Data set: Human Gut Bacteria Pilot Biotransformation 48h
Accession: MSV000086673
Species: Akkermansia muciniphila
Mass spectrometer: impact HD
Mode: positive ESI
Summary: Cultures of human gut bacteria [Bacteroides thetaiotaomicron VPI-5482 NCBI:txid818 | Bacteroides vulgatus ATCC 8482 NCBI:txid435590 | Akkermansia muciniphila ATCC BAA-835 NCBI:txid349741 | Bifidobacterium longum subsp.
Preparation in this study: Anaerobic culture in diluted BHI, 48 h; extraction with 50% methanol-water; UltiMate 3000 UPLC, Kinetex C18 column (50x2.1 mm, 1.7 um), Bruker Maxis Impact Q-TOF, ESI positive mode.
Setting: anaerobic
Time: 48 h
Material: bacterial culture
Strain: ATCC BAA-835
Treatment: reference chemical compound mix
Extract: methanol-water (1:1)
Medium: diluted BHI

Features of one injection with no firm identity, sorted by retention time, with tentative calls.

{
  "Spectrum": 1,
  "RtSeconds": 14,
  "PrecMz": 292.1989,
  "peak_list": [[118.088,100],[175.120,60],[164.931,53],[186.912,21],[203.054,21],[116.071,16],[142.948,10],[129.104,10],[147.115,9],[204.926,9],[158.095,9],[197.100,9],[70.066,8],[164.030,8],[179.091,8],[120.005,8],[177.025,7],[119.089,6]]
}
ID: Low-mass fragments fit 116.071 C5H10NO2+, 70.066 C4H8N+. Formula: undetermined. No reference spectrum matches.

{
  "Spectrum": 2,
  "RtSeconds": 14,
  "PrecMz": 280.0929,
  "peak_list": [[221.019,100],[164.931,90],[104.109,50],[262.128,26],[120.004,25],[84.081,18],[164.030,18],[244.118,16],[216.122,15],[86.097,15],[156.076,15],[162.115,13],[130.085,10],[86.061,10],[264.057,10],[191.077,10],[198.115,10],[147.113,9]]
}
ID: Tentatively Glycero-3-phosphocholine, C[N+](C)(C)CCOP(=O)([O-])OCC(O)CO (C8H20NO6P, [M+Na]+).

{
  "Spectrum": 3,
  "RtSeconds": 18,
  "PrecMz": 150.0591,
  "peak_list": [[61.012,100],[87.027,60,"C4H7S+ loss of CH5NO2"],[74.024,53,"C2H4NO2+ loss of C3H8S"],[133.032,51,"C5H9O2S+ loss of NH3"],[102.056,49,"C4H8NO2+ loss of CH4S"],[84.046,48,"C4H6NO+ loss of CH6OS"],[104.053,33,"C4H10NS+ loss of CH2O2"],[85.029,14,"C4H5O2+ loss of CH7NS"],[72.004,14],[135.032,14],[70.997,10],[105.036,10],[63.008,8],[58.997,8],[74.063,6],[109.052,5],[105.001,5,"C3H5O2S+ loss of C2H7N"],[84.081,5,"C5H10N+ loss of H2O2S"]]
}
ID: C5H11NO2S, seen as [M+H]+; assigned to Methionine, CSCCC(N)C(=O)O. Likely class: Carboxylic acids and derivatives.
Chance of each structure for C5H11NO2S [M+H]+: 96% Methionine, CSCCC(N)C(=O)O; 4% none of these

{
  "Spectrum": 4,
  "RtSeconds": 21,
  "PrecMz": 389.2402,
  "peak_list": [[129.103,100,"C6H13N2O+"],[84.082,60,"C5H10N+"],[86.098,59,"C5H12N+"],[132.103,47,"C6H14NO2+"],[197.165,42,"C11H21N2O+"],[130.051,37,"C5H8NO3+"],[209.130,30,"C11H17N2O2+"],[179.118,24,"C10H15N2O+"],[389.245,24,"C17H33N4O6+ precursor"],[147.078,23,"C5H11N2O3+"],[304.166,22,"C16H22N3O3+ loss of CH11NO3"],[288.203,21],[175.120,19,"C6H15N4O2+"],[241.083,18],[143.119,18,"C7H15N2O+"],[148.062,18,"C5H10NO4+"],[214.190,15],[70.066,15,"C4H8N+"]]
}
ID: C17H33N4O6+; most likely C17H32N4O6 as [M+H]+. No structure assigned.
Chance of each structure for C17H32N4O6 [M+H]+: 15% Lys-Ile-Glu, CCC(C)C(NC(=O)C(N)CCCCN)C(=O)NC(CCC(=O)O)C(=O)O; 11% Ile-Lys-Glu, CCC(C)C(N)C(=O)NC(CCCCN)C(=O)NC(CCC(=O)O)C(=O)O; 9% glutamylisoleucyllysine, CCC(C)C(NC(=O)C(N)CCC(=O)O)C(=O)NC(CCCCN)C(=O)O; 7% Lys-Leu-Glu, CC(C)CC(NC(=O)C(N)CCCCN)C(=O)NC(CCC(=O)O)C(=O)O; 58% none of these

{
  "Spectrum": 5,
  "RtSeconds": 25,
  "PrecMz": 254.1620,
  "peak_list": [[195.114,100,"C10H15N2O2+ loss of CH5N3"],[167.119,29,"C9H15N2O+ loss of C2H5N3O"],[125.072,22,"C6H9N2O+"],[98.061,10,"C5H8NO+"],[254.163,10],[196.117,10],[194.129,7,"C10H16N3O+ loss of CH4N2O"],[120.081,6,"C8H10N+"],[136.077,5,"C8H10NO+"],[110.073,4],[154.074,3],[197.129,3]]
}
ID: Tentatively Verpacamide A, NC(N)=NCCCC1NC(=O)C2CCCN2C1=O or a related isomer (C11H19N5O2, [M+H]+). Likely class: Carboxylic acids and derivatives.
Chance of each structure for C11H19N5O2 [M+H]+: 67% Verpacamide A, NC(N)=NCCCC1NC(=O)C2CCCN2C1=O; 33% none of these

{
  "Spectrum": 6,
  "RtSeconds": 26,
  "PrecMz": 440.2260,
  "peak_list": [[440.226,100,"C18H30N7O6+ precursor"],[255.146,35,"C11H19N4O3+"],[70.067,13],[136.076,12,"C8H10NO+"],[175.119,12,"C6H15N4O2+"],[158.094,11],[256.150,7],[312.169,7,"C13H22N5O4+"],[140.082,6,"C6H10N3O+"],[127.088,6,"C6H11N2O+"],[155.082,6,"C7H11N2O2+"],[423.200,6,"C18H27N6O6+ loss of NH3"],[112.089,5],[129.104,5],[115.087,5,"C5H11N2O+"],[237.137,5,"C13H19NO3+•"],[213.125,4,"C10H17N2O3+"],[212.138,4]]
}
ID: C18H30N7O6+; most likely C18H29N7O6 as [M+H]+. No structure assigned.
Chance of each structure for C18H29N7O6 [M+H]+: 12% N=C(N)NCCCC(NC(=O)C1CCCN1C(=O)CNC(=O)C1CCC(=O)N1)C(=O)O (in silico); 88% none of these

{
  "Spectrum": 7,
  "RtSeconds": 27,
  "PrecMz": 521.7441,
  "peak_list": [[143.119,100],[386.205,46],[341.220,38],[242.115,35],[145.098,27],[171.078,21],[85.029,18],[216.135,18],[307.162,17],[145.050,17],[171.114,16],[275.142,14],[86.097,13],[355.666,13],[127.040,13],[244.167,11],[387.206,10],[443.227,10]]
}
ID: Low-mass fragments fit 145.098 C6H13N2O2+, 145.050 C6H9O4+, 143.119 C7H15N2O+, 86.097 C5H12N+, 85.029 C4H5O2+. Formula: undetermined. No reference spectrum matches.

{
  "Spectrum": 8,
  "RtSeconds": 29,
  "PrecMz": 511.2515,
  "peak_list": [[127.087,100,"C6H11N2O+"],[155.082,90,"C7H11N2O2+"],[187.109,53,"C8H15N2O3+"],[357.178,36,"C15H25N4O6+"],[511.251,33,"C22H35N6O8+ precursor"],[454.230,24,"C20H32N5O7+ loss of C2H3NO"],[268.130,20,"C12H18N3O4+"],[325.151,19,"C14H21N4O5+"],[70.066,13,"C4H8N+"],[244.130,12,"C10H18N3O4+"],[250.120,11,"C12H16N3O3+"],[171.077,9,"C7H11N2O3+"],[358.182,8],[128.090,8],[455.228,7,"C19H31N6O7+ loss of C3H4O"],[156.085,7],[188.111,5],[129.103,4,"C6H13N2O+"]]
}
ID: Tentatively CC(NC(=O)C1CCCN1C(=O)CNC(=O)C1CC(O)CN1C(=O)C1CCCN1C(=O)CN)C(=O)O or a related isomer (C22H34N6O8, [M+H]+). Likely class: Polypeptides.
Chance of each structure for C22H34N6O8 [M+H]+: 57% CC(NC(=O)C1CCCN1C(=O)CNC(=O)C1CC(O)CN1C(=O)C1CCCN1C(=O)CN)C(=O)O; 43% none of these

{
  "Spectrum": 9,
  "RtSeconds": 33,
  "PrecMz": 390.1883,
  "peak_list": [[215.139,100],[86.098,99,"C5H12N+"],[259.093,51,"C10H15N2O6+"],[130.050,44,"C5H8NO3+"],[102.056,44,"C4H8NO2+"],[148.061,42,"C5H10NO4+"],[84.045,41,"C4H6NO+"],[120.082,38,"C8H10N+"],[241.083,33,"C10H13N2O5+"],[197.129,29,"C10H17N2O2+"],[84.081,25,"C5H10N+"],[129.103,25,"C6H13N2O+"],[166.088,19,"C9H12NO2+"],[110.071,13,"C5H8N3+"],[187.110,13,"C11H13N3+•"],[167.083,11,"C8H11N2O2+"],[116.070,11,"C5H10NO2+"],[155.084,10]]
}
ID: The ion is C16H28N3O8+. Likely class: Polypeptides.

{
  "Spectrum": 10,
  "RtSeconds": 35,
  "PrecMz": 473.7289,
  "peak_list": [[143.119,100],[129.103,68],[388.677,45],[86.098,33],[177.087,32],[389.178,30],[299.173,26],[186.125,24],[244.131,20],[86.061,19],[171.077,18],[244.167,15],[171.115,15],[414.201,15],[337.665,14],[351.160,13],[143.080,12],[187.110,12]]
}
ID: Low-mass fragments fit 171.077 C7H11N2O3+, 143.119 C7H15N2O+, 129.103 C6H13N2O+. Formula: undetermined. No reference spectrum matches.

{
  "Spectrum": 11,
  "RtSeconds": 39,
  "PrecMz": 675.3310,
  "peak_list": [[675.330,100,"C27H47N8O12+ precursor"],[658.304,11],[269.127,8],[546.288,7],[241.130,7],[528.278,4],[673.355,4],[203.102,3],[500.289,3],[659.298,3],[259.096,3,"C11H11N6O2+"],[127.086,3],[201.125,3,"C9H17N2O3+"],[129.103,3,"C6H13N2O+"],[244.129,2,"C8H16N6O3+•"],[155.082,2,"C7H11N2O2+"],[589.261,2,"C22H37N8O11+ loss of C5H10O"],[472.238,2,"C15H34N7O10+"]]
}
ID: C27H47N8O12+; most likely C27H46N8O12 as [M+H]+. No structure assigned. A better scan would help confirm this.
Chance of each structure for C27H46N8O12 [M+H]+: 13% CC(C)CC(NC(=O)C(CCC(=O)O)NC(=O)C(N)CCCN=C(N)N)C(=O)NC(CCC(=O)O)C(=O)NC(CCC(=O)O)C(=O)O; 4% CCC(C)C(NC(=O)C(CCC(=O)O)NC(=O)C(N)CCCNC(=N)N)C(=O)NC(CCC(=O)O)C(=O)NC(CCC(=O)O)C(=O)O (in silico); 83% none of these

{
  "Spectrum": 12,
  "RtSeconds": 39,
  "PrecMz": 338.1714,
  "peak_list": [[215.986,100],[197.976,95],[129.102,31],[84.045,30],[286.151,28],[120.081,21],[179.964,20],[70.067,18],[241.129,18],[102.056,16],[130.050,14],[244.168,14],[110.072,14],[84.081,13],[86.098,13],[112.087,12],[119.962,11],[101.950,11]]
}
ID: Ion formula probably C16H24N3O5+. The call may need more than this one scan. Some main peaks are unassigned, so the spectrum may be mixed.

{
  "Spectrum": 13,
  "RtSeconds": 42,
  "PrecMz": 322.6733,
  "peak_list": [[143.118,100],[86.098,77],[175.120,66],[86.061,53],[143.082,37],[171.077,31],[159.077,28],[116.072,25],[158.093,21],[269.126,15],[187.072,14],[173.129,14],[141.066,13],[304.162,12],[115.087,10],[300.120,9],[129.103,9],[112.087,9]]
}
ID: Low-mass fragments fit 116.072 C5H10NO2+, 115.087 C5H11N2O+, 112.087 C5H10N3+, 86.061 C4H8NO+. Formula: undetermined. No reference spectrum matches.

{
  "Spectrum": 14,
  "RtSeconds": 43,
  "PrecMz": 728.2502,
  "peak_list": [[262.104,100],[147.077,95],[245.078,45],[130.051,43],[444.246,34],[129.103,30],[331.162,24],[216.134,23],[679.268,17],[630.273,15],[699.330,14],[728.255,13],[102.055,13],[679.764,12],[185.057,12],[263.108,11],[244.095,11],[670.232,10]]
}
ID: Precursor loses H3PO4 to 630.273. Low-mass fragments fit 147.077 C5H11N2O3+, 130.051 C5H8NO3+, 129.103 C6H13N2O+, 102.055 C4H8NO2+. Formula: undetermined. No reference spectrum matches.

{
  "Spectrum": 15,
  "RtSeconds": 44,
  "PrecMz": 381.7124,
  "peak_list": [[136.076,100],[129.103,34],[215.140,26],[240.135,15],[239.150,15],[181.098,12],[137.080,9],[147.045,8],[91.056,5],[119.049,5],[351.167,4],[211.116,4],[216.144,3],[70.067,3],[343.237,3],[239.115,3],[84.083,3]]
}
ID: Low-mass fragments fit 136.076 C8H10NO+, 129.103 C6H13N2O+. Possible markers: 136.076 (tyrosine immonium). Formula: undetermined. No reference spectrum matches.

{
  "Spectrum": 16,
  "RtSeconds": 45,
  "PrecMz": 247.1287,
  "peak_list": [[86.097,100,"C5H12N+"],[132.103,64,"C6H14NO2+"],[143.118,29,"C7H15N2O+"],[74.025,19,"C2H4NO2+"],[110.071,17],[141.016,16],[70.067,14],[120.081,14,"C8H10N+"],[189.125,13,"C8H17N2O3+ loss of C2H2O2"],[84.083,11],[116.074,10],[133.105,10],[87.056,10,"C3H7N2O+"],[155.119,8,"C8H15N2O+ loss of C2H4O4"],[159.009,8],[143.014,7],[157.014,6],[129.101,6]]
}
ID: Tentatively aspartylleucine, CC(C)CC(NC(=O)C(N)CC(=O)O)C(=O)O or a related isomer (C10H18N2O5, [M+H]+). Likely class: Carboxylic acids and derivatives. A better scan would help confirm this.
Chance of each structure for C10H18N2O5 [M+H]+: 20% aspartylleucine, CC(C)CC(NC(=O)C(N)CC(=O)O)C(=O)O; 5% beta-Aspartylleucine, CC(C)CC(NC(=O)CC(N)C(=O)O)C(=O)O; 4% Asp-Ile, CCC(C)C(NC(=O)C(N)CC(=O)O)C(=O)O; 3% 2-[(2-amino-3-carboxypropanoyl)amino]hexanoic acid, CCCCC(NC(=O)C(N)CC(=O)O)C(=O)O; 3% Leu-Asp, CC(C)CC(N)C(=O)NC(CC(=O)O)C(=O)O; 65% none of these

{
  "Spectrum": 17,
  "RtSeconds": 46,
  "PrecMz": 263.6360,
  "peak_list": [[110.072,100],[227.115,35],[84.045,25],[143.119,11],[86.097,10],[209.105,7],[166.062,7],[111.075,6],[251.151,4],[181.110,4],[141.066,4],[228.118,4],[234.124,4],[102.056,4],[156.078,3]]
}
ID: Formula: undetermined. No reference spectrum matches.

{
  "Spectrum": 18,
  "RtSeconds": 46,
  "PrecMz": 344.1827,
  "peak_list": [[70.067,100],[199.108,95,"C9H15N2O3+"],[229.119,90,"C10H17N2O4+"],[183.114,61,"C9H15N2O2+"],[227.107,34,"C13H13N3O+•"],[129.103,32,"C6H13N2O+"],[110.072,28,"C5H8N3+"],[86.098,27,"C5H12N+"],[127.089,22],[118.087,19,"C5H12NO2+"],[247.131,16],[102.056,15,"C4H8NO2+"],[84.082,15,"C5H10N+"],[173.092,14],[84.044,12,"C4H6NO+"],[200.112,12],[175.119,12],[184.116,11]]
}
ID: C15H26N3O6+; most likely C15H25N3O6 as [M+H]+. No structure assigned.
Chance of each structure for C15H25N3O6 [M+H]+: 20% Pro-Glu-Val, CC(C)C(NC(=O)C(CCC(=O)O)NC(=O)C1CCCN1)C(=O)O; 80% none of these

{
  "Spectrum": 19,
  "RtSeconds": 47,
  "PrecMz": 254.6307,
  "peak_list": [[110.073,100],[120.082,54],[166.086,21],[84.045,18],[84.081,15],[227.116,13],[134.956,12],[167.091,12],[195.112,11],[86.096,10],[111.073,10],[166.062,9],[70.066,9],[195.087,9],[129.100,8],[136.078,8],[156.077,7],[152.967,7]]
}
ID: Formula: undetermined. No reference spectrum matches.

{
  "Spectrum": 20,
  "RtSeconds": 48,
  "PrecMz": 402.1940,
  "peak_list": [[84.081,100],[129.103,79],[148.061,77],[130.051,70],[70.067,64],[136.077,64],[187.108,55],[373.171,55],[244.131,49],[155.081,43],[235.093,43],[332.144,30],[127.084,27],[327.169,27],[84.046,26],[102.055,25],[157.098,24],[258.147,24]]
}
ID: Low-mass fragments fit 157.098 C7H13N2O2+, 136.077 C8H10NO+, 130.051 C5H8NO3+, 102.055 C4H8NO2+, 84.081 C5H10N+. Possible markers: 136.077 (tyrosine immonium), 84.081 (lysine or pipecolate immonium). Formula: undetermined. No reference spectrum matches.

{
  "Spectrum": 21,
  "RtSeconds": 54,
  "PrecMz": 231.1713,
  "peak_list": [[86.097,100,"C5H12N+"],[70.066,34,"C4H8N+"],[84.045,32,"C4H6NO+"],[116.071,30,"C5H10NO2+"],[72.082,17,"C4H10N+"],[85.046,6],[110.070,6],[155.120,5],[118.085,5],[84.084,5],[87.104,4],[176.111,4],[181.103,4],[86.953,4],[138.088,4],[125.074,4],[131.069,4],[143.073,4]]
}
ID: Tentatively H-Ile-Val-OH, CCC(C)C(N)C(=O)NC(C(=O)O)C(C)C or a related isomer (C11H22N2O3, [M+H]+). Likely class: Carboxylic acids and derivatives.
Chance of each structure for C11H22N2O3 [M+H]+: 11% H-Ile-Val-OH, CCC(C)C(N)C(=O)NC(C(=O)O)C(C)C; 9% Leucylvaline, CC(C)CC(N)C(=O)NC(C(=O)O)C(C)C; 80% none of these

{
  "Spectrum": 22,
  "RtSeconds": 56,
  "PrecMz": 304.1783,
  "peak_list": [[245.129,100,"C14H17N2O2+ loss of CH5N3"],[217.134,53,"C13H17N2O+ loss of C2H5N3O"],[110.071,27,"C5H8N3+"],[120.081,25,"C8H10N+"],[183.114,25,"C9H15N2O2+"],[200.108,24,"C13H14NO+"],[86.098,17,"C5H12N+"],[84.045,14,"C4H6NO+"],[98.061,14,"C5H8NO+"],[304.177,13,"C15H22N5O2+ precursor"],[218.138,13],[246.132,12],[175.086,12,"C8H9N5+•"],[118.086,11],[129.103,11,"C6H13N2O+"],[172.113,10,"C12H14N+"],[227.113,10],[72.081,10,"C4H10N+"]]
}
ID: Likely N=C(N)NCCCC1NC(=O)C(Cc2ccccc2)NC1=O or a close isomer (C15H21N5O2, [M+H]+). Likely class: Carboxylic acids and derivatives.
Chance of each structure for C15H21N5O2 [M+H]+: 73% N=C(N)NCCCC1NC(=O)C(Cc2ccccc2)NC1=O; 27% none of these

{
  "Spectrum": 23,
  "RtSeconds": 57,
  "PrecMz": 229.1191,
  "peak_list": [[84.046,100,"C4H6NO+"],[70.067,67],[116.071,46,"C5H10NO2+"],[86.098,45,"C5H12N+"],[183.113,23,"C9H15N2O2+ loss of CH2O2"],[72.083,18],[141.102,15,"C7H13N2O+ loss of C3H4O3"],[118.088,12,"C5H12NO2+"],[181.096,6],[113.109,6],[113.041,5],[73.086,5],[110.069,4],[211.108,4],[174.979,3],[138.092,3]]
}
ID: The ion is C10H17N2O4+. Likely class: Carboxylic acids and derivatives. A better scan would help confirm this.
Chance of each structure for C10H16N2O4 [M+H]+: 26% Pyroglutamylvaline, CC(C)C(NC(=O)C1CCC(=O)N1)C(=O)O; 7% 3-(3,6-dioxo-5-propan-2-ylpiperazin-2-yl)propanoic acid, CC(C)C1NC(=O)C(CCC(=O)O)NC1=O; 67% none of these

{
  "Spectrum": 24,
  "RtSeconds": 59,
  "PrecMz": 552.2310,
  "peak_list": [[203.104,100,"C8H15N2O4+"],[136.077,89,"C8H10NO+"],[159.078,14,"C6H11N2O3+"],[137.080,10],[70.066,10,"C4H8N+"],[204.108,8],[187.072,7,"C7H11N2O4+"],[366.167,6,"C17H24N3O6+"],[350.136,5,"C16H20N3O6+"],[127.087,4,"C6H11N2O+"],[185.095,4],[130.049,3],[119.050,3],[301.151,3]]
}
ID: Tentatively CC(NC(=O)C(N)CC(=O)O)C(=O)NC(Cc1ccc(O)cc1)C(=O)N1CCCC1C(=O)NC(CO)C(=O)O or a related isomer (C24H33N5O10, [M+H]+). Likely class: Polypeptides.
Chance of each structure for C24H33N5O10 [M+H]+: 24% CC(NC(=O)C(N)CC(=O)O)C(=O)NC(Cc1ccc(O)cc1)C(=O)N1CCCC1C(=O)NC(CO)C(=O)O; 3% NCC(=O)NC(CCC(=O)O)C(=O)NC(Cc1ccc(O)cc1)C(=O)N1CCCC1C(=O)NC(CO)C(=O)O (in silico); 73% none of these

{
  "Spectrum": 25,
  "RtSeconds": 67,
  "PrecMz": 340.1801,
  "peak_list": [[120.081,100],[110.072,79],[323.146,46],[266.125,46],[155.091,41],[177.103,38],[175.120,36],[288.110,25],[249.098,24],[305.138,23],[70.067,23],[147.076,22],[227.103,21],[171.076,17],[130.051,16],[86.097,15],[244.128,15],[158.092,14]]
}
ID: Low-mass fragments fit 130.051 C5H8NO3+, 120.081 C8H10N+, 110.072 C5H8N3+, 86.097 C5H12N+. Possible markers: 120.081 (phenylalanine immonium), 110.072 (histidine immonium). Formula: undetermined. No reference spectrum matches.
